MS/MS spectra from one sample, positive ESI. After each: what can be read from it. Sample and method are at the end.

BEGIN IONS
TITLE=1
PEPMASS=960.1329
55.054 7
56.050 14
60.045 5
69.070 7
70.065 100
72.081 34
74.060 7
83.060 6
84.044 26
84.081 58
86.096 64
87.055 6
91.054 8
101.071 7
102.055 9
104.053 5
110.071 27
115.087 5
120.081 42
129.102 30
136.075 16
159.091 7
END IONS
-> Fragments with one fitting formula: 159.091 C10H11N2+, 136.075 C8H10NO+, 115.087 C5H11N2O+, 110.071 C5H8N3+, 102.055 C4H8NO2+, 101.071 C4H9N2O+, 91.054 C7H7+, 87.055 C3H7N2O+, 86.096 C5H12N+, 84.081 C5H10N+, 84.044 C4H6NO+, 83.060 C4H7N2+, 74.060 C3H8NO+, 72.081 C4H10N+, 70.065 C4H8N+, 69.070 C5H9+, 60.045 C2H6NO+, 56.050 C3H6N+, 55.054 C4H7+. Elutes at 5.2 min.

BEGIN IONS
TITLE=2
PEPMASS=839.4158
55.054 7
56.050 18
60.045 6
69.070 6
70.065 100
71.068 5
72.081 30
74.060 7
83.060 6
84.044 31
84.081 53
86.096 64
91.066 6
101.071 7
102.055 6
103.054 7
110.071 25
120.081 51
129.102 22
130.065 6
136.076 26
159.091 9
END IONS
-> Fragments with one fitting formula: 159.091 C10H11N2+, 136.076 C8H10NO+, 130.065 C9H8N+, 110.071 C5H8N3+, 103.054 C8H7+, 102.055 C4H8NO2+, 101.071 C4H9N2O+, 86.096 C5H12N+, 84.081 C5H10N+, 84.044 C4H6NO+, 83.060 C4H7N2+, 74.060 C3H8NO+, 72.081 C4H10N+, 70.065 C4H8N+, 69.070 C5H9+, 60.045 C2H6NO+, 56.050 C3H6N+, 55.054 C4H7+. Elutes at 5.3 min.

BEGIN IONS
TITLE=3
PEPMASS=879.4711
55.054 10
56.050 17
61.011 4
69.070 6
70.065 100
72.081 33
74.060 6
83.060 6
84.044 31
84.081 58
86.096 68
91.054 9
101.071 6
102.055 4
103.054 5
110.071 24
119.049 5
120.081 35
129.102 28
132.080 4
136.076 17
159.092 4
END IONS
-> Fragments with one fitting formula: 136.076 C8H10NO+, 110.071 C5H8N3+, 103.054 C8H7+, 101.071 C4H9N2O+, 91.054 C7H7+, 86.096 C5H12N+, 84.081 C5H10N+, 84.044 C4H6NO+, 83.060 C4H7N2+, 74.060 C3H8NO+, 72.081 C4H10N+, 70.065 C4H8N+, 69.070 C5H9+, 56.050 C3H6N+, 55.054 C4H7+. Elutes at 5.3 min.

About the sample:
Organism: Mus musculus
Instrument: Q Exactive
This injection: extract: 70% methanol; material: liver
Title: BAAT knockout mouse metabolome
Repository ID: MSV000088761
